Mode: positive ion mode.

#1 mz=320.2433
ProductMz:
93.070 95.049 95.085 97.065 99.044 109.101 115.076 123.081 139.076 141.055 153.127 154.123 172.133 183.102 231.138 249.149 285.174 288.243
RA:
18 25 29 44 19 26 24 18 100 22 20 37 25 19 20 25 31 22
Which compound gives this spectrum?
Ion formula probably C16H34NO5+. Confidence 0.56. It comes off at 7.9 min.
Peak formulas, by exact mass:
m/z 93.070 C7H9+
m/z 95.049 C6H7O+
m/z 95.085 C7H11+
m/z 97.065 C6H9O+
m/z 99.044 C5H7O2+
m/z 109.101 C8H13+
m/z 115.076 C6H11O2+
m/z 123.081 C8H11O+
m/z 139.076 C8H11O2+
m/z 141.055 C7H9O3+
m/z 153.127 C10H17O+
m/z 154.123 C9H16NO+
m/z 172.133 C9H18NO2+

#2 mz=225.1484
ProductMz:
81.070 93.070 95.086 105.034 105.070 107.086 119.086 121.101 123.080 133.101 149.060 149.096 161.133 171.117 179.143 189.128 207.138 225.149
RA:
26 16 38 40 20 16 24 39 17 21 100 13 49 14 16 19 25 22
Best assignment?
Ion C13H21O3+, likely [M+H]+ of C13H20O3; structure open. Confidence 0.98. It comes off at 7.9 min.
Peak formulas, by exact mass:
m/z 81.070 C6H9+
m/z 93.070 C7H9+
m/z 95.086 C7H11+
m/z 105.034 C7H5O+
m/z 105.070 C8H9+
m/z 107.086 C8H11+
m/z 119.086 C9H11+
m/z 121.101 C9H13+
m/z 123.080 C8H11O+
m/z 133.101 C10H13+
m/z 149.096 C10H13O+
m/z 161.133 C12H17+
m/z 171.117 C13H15+
m/z 179.143 C12H19O+
m/z 189.128 C13H17O+
m/z 207.138 C13H19O2+
m/z 225.149 C13H21O3+ precursor

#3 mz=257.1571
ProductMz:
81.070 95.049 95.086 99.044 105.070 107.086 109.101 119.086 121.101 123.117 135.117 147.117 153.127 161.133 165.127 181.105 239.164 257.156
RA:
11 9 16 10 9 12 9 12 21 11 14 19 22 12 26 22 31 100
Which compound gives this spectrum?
Ion formula probably C14H25O2S+. Confidence 0.72. It comes off at 7.9 min.
Peak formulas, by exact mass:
m/z 81.070 C6H9+
m/z 95.049 C6H7O+
m/z 95.086 C7H11+
m/z 99.044 C5H7O2+
m/z 105.070 C8H9+
m/z 107.086 C8H11+
m/z 109.101 C8H13+
m/z 119.086 C9H11+
m/z 121.101 C9H13+
m/z 123.117 C9H15+
m/z 135.117 C10H15+
m/z 147.117 C11H15+
m/z 153.127 C10H17O+
m/z 161.133 C12H17+
m/z 165.127 C11H17O+
m/z 181.105 C11H17S+
m/z 257.156 C14H25O2S+ precursor

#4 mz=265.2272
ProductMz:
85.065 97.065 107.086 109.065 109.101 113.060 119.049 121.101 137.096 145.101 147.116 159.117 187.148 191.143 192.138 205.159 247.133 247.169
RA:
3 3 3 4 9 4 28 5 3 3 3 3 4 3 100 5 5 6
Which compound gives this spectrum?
Ranked ion formulas (unconfirmed): C16H29N2O+, score 0.44. By mass alone: 121.101 C9H13+, 109.101 C8H13+. It comes off at 7.9 min.

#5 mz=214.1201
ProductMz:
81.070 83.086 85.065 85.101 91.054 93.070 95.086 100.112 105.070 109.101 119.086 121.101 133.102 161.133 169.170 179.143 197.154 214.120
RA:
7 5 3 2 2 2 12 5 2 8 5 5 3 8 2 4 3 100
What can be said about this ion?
Ion formula probably C12H17NNaO+. This scan alone may not settle the call. Confidence 0.78. It comes off at 8.0 min.
Peak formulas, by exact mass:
m/z 81.070 C6H9+
m/z 83.086 C6H11+
m/z 85.065 C5H9O+
m/z 85.101 C6H13+
m/z 91.054 C7H7+
m/z 93.070 C7H9+
m/z 95.086 C7H11+
m/z 100.112 C6H14N+
m/z 105.070 C8H9+
m/z 109.101 C8H13+
m/z 119.086 C9H11+
m/z 121.101 C9H13+
m/z 133.102 C10H13+
m/z 161.133 C12H17+
m/z 214.120 C12H17NNaO+ precursor

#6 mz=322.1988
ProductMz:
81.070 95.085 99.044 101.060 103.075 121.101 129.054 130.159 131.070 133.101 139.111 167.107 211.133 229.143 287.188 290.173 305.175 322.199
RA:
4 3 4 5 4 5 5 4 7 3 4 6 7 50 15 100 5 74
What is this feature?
Ion formula probably C16H29NNaO4+. Confidence 0.55. It comes off at 8.0 min.
Peak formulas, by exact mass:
m/z 99.044 C5H7O2+
m/z 101.060 C5H9O2+
m/z 103.075 C5H11O2+
m/z 121.101 C9H13+
m/z 129.054 C6H9O3+
m/z 130.159 C8H20N+
m/z 131.070 C6H11O3+
m/z 167.107 C10H15O2+
m/z 211.133 C12H19O3+
m/z 229.143 C12H21O4+
m/z 290.173 C15H25NNaO3+
m/z 322.199 C16H29NNaO4+ precursor

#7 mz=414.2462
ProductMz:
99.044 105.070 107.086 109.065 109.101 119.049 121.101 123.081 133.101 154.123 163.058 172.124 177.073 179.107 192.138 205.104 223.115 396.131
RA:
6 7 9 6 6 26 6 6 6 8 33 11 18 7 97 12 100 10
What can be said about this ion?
Ion formula probably C19H37NNaO7+. This ion alone may not settle the call. Much of the strong signal is not assigned to this ion. It comes off at 8.0 min.

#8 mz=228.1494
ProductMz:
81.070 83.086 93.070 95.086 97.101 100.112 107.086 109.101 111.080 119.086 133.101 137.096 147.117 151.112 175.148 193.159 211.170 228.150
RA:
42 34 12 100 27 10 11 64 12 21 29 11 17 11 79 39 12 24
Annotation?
Ion formula probably C14H18N3+. Confidence 0.76. It comes off at 8.0 min.
Peak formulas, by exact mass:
m/z 81.070 C6H9+
m/z 83.086 C6H11+
m/z 93.070 C7H9+
m/z 95.086 C7H11+
m/z 97.101 C7H13+
m/z 100.112 C6H14N+
m/z 107.086 C8H11+
m/z 109.101 C8H13+
m/z 119.086 C9H11+
m/z 133.101 C10H13+
m/z 147.117 C11H15+
m/z 228.150 C14H18N3+ precursor

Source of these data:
Source given for the study: environmental samples
Acquired on: Q Exactive
Study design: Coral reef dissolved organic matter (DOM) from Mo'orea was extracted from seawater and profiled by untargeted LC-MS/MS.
Setting: coral reef, Mo'orea
Method: Q Exactive LC-MS/MS, PPL extract
Material: seawater DOM (PPL extract)
Study: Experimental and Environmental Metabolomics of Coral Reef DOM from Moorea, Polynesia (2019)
